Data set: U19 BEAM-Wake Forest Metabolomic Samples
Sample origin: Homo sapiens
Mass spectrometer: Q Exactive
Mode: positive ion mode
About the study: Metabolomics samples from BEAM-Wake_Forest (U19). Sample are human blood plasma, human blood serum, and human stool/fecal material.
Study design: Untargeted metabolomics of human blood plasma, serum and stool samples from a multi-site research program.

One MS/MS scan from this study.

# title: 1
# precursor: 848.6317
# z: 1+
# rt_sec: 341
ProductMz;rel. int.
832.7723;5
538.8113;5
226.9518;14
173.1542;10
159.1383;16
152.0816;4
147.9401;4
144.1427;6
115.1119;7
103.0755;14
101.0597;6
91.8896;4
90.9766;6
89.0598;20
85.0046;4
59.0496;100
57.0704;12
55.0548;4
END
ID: Ion C42H90NO15+, likely [M+NH4]+ of C42H86O15; structure open. A better scan would help confirm this.
Peaks: m/z 55.0548 C4H7+; m/z 57.0704 C4H9+; m/z 59.0496 C3H7O+; m/z 89.0598 C4H9O2+; m/z 101.0597 C5H9O2+; m/z 103.0755 C5H11O2+; m/z 115.1119 C7H15O+; m/z 159.1383 C9H19O2+; m/z 173.1542 C10H21O2+
